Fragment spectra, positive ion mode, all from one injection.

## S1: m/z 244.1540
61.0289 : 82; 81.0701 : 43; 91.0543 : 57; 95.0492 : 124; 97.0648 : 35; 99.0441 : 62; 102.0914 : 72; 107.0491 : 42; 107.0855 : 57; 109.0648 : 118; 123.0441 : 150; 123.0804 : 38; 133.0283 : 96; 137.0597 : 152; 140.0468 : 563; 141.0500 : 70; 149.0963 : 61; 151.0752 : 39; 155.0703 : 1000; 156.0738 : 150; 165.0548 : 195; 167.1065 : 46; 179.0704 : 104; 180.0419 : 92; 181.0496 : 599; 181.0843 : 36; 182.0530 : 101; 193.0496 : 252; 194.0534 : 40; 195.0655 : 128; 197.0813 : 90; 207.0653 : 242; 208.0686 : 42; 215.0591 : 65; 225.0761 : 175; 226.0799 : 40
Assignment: Likely formula C12H18O4 ([M+NH4]+, ion C12H22NO4+). Much of the strong signal is not assigned to this ion. RT = 1.3 min

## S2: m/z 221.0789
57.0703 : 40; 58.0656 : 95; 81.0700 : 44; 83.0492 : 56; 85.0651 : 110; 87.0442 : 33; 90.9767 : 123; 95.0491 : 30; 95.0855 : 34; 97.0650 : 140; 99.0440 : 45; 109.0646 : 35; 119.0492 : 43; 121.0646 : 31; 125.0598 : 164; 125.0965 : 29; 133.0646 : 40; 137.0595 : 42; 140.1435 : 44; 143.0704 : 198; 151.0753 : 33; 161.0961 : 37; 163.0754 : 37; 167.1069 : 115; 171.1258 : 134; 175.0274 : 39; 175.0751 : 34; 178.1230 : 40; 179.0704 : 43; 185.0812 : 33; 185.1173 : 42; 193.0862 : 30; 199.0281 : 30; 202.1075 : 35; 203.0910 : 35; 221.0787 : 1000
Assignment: Likely formula C10H14O4 ([M+Na]+, ion C10H14NaO4+). This scan alone may not settle the call. RT = 1.3 min.
Candidates for C10H14O4 [M+Na]+, with the chance of each: Guaifenesin, COc1ccccc1OCC(O)CO: 14% | none of these: 86%

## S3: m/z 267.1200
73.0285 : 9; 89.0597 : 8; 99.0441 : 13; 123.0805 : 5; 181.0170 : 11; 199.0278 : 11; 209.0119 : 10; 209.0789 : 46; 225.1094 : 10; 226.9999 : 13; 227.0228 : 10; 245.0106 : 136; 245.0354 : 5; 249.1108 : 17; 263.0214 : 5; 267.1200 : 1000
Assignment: Losses from the precursor: H2O to 249.1108. The ion is C12H20NaO5+. This scan alone may not settle the call. RT = 1.3 min

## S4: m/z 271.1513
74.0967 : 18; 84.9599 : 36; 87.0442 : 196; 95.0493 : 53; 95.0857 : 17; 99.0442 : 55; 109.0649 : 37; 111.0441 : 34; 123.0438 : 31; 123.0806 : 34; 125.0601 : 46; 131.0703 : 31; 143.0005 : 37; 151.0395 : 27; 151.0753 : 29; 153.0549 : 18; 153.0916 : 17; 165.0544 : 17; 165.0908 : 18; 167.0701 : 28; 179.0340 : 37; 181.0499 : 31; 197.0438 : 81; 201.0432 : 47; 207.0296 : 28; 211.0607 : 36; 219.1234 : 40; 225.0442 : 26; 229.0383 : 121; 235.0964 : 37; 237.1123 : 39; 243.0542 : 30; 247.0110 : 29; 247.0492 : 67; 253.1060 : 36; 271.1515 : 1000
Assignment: Tentative composition C12H24NaO5+. RT = 1.3 min

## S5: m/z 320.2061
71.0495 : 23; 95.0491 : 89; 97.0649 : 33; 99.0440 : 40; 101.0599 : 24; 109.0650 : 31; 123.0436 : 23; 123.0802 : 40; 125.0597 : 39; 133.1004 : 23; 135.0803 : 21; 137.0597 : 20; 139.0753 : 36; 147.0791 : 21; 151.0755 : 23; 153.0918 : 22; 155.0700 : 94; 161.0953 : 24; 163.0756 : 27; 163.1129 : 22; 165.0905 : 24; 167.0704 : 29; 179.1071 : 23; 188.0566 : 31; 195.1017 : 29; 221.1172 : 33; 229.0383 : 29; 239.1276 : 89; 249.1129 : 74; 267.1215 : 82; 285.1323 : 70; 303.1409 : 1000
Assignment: Tentative composition C15H30NO6+. This scan alone may not settle the call. Much of the strong signal is not assigned to this ion. RT = 1.3 min

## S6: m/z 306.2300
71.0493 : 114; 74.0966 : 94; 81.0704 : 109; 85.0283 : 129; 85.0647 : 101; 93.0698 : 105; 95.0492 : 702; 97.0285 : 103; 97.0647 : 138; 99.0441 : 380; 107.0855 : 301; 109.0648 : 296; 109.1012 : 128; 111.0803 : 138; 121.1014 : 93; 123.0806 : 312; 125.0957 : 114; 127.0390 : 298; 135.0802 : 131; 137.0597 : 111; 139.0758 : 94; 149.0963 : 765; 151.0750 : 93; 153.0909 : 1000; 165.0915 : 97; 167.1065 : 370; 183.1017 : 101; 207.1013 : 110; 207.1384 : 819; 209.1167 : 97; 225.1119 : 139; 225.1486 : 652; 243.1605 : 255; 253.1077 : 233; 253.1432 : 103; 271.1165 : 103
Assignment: Tentative composition C15H32NO5+. Another ion of the same compound would help confirm this. RT = 1.3 min

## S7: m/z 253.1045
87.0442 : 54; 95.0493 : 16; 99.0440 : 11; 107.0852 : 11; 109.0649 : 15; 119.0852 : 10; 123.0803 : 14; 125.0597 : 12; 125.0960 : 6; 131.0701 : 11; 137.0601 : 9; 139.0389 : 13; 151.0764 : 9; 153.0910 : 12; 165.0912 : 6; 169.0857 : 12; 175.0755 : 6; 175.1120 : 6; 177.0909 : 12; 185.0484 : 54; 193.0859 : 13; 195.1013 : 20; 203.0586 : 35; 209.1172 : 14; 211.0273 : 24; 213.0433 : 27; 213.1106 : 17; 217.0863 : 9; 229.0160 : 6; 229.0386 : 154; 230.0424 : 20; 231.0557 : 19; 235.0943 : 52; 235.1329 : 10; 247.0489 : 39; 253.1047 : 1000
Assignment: Losses from the precursor: H2O to 235.0943. Likely formula C11H18O5 ([M+Na]+, ion C11H18NaO5+). RT = 1.3 min

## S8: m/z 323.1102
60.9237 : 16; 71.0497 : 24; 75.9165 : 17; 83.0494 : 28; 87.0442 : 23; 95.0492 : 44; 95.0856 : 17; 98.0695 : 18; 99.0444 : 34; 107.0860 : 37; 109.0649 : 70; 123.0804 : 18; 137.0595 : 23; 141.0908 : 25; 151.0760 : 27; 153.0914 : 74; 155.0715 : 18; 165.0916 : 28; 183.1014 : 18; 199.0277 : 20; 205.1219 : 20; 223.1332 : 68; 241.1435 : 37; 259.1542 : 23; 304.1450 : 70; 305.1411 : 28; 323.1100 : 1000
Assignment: Small ions: 107.0860 C8H11+, 87.0442 C4H7O2+, 71.0497 C4H7O+. RT = 1.3 min

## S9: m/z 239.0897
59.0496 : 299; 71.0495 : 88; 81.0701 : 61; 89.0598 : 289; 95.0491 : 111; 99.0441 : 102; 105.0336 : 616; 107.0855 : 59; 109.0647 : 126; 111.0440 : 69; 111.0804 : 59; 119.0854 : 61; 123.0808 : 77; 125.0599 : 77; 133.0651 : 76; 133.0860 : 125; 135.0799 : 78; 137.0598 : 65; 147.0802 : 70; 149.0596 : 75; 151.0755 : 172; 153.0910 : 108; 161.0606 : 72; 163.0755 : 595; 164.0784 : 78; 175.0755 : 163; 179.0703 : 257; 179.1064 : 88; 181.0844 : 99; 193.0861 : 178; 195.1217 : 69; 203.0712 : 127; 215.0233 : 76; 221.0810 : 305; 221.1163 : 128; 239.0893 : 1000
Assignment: Small ions: 89.0598 C4H9O2+, 81.0701 C6H9+, 59.0496 C3H7O+. Often a marker: 89.0598 (polyethylene glycol unit); isomers are possible. Candidate ion formulas, none certain: C12H15O5+ (score 0.87, explains 89%). Top candidate: [M+H]+ of C12H14O5. RT = 1.3 min

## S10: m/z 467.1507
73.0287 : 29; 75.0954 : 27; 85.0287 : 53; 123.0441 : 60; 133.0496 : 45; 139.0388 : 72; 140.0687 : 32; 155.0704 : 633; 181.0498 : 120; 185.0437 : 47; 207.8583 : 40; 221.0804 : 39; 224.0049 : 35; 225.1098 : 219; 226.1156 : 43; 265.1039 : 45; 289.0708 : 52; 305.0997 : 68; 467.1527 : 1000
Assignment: Losses from the precursor: C6H10O5 to 305.0997. Tentative composition C20H28NaO11+. This scan alone may not settle the call. RT = 1.3 min.
Candidates for C20H28O11 [M+Na]+, with the chance of each: C=CC1C(OC2OC(CO)C(O)C(O)C2O)OC=C(C(=O)OC)C1C=CCC(=O)OC: 13% | none of these: 87%

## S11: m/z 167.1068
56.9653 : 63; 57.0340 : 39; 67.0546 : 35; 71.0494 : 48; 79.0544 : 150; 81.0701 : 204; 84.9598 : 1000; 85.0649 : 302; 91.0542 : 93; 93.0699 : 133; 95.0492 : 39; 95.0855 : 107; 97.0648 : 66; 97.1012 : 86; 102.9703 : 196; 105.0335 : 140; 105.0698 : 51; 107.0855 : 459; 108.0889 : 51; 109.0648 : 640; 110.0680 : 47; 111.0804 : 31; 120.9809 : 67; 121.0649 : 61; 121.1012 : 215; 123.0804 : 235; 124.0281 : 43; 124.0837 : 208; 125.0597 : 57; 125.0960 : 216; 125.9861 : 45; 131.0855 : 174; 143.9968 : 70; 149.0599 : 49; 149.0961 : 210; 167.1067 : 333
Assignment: Losses from the precursor: H2O to 149.0961, 2 H2O to 131.0855, C2H4O2 to 107.0855. Likely formula C10H14O2 ([M+H]+, ion C10H15O2+). RT = 1.3 min

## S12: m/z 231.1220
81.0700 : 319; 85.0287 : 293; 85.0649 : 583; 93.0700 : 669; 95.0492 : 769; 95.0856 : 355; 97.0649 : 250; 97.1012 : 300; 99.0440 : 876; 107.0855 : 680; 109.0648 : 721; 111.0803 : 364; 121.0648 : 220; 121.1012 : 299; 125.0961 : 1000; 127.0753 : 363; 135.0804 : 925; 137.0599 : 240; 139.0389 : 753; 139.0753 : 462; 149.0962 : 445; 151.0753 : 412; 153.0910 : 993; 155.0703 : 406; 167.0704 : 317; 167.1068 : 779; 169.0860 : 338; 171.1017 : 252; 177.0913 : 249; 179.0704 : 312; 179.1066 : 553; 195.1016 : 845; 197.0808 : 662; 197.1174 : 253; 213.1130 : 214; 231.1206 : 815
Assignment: Losses from the precursor: 2 H2O to 195.1016, C2H4O2 to 171.1017, CH2O2 + H2O to 167.1068, C6H10O4 to 85.0649. Small ions: 107.0855 C8H11+, 95.0856 C7H11+, 93.0700 C7H9+. Candidate ion formulas, none certain: C11H19O5+ (score 0.89, explains 95%). Top candidate: [M+H]+ of C11H18O5. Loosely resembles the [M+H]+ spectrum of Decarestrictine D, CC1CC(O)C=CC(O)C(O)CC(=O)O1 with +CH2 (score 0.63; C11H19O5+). RT = 1.3 min

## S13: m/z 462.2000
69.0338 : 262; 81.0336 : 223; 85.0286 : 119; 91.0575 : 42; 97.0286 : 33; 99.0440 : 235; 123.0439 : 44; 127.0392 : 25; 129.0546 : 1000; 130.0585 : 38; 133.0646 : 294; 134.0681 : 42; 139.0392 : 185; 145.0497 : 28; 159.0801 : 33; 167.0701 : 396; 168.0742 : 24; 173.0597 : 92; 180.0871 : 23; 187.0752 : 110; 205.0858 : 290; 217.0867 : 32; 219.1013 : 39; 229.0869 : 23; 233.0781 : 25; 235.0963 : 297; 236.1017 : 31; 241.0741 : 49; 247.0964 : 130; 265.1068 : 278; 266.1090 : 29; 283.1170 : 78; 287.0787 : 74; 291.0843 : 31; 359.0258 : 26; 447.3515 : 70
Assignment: Likely formula C20H28O11 ([M+NH4]+, ion C20H32NO11+). RT = 1.3 min

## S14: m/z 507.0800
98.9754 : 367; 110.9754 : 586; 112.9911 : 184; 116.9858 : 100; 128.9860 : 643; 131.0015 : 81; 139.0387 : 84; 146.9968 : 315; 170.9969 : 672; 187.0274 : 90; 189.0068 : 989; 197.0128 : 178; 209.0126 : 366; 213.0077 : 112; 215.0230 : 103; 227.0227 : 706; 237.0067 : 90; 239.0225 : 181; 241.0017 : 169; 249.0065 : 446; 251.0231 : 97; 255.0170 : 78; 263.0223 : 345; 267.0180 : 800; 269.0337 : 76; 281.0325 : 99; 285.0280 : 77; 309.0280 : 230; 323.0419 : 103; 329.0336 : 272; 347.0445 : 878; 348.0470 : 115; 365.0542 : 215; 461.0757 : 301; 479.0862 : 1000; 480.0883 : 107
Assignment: Likely metal adduct ion. RT = 1.4 min

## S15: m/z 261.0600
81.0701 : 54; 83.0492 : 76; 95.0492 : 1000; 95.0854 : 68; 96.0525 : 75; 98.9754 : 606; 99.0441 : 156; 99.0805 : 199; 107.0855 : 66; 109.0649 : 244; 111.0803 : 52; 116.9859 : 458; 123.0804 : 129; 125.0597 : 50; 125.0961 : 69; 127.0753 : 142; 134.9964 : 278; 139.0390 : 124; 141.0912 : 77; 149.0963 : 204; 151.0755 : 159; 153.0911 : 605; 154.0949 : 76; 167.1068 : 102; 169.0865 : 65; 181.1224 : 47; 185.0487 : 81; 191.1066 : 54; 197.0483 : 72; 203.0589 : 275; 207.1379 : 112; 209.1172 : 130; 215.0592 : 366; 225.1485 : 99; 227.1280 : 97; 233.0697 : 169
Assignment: Tentative composition C8H14NaO8+. This spectrum alone may not be enough to confirm it. Much of the strong signal is not assigned to this ion. RT = 1.4 min

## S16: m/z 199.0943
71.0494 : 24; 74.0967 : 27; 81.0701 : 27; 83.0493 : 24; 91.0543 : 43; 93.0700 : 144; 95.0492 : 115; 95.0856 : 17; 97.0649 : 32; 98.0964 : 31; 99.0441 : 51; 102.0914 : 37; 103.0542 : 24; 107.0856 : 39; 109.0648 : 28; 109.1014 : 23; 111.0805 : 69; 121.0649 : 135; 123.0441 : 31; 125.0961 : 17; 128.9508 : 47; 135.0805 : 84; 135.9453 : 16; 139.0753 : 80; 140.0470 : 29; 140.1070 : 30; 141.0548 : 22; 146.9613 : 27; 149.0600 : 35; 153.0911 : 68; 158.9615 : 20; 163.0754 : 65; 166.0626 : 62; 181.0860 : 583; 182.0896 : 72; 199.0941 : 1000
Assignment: Unknown. RT = 1.4 min

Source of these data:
Species: Homo sapiens
Acquired on: Q Exactive
Extract: ethanol-water (9:1)
Material: arm skin swab
Time: day 3
Method: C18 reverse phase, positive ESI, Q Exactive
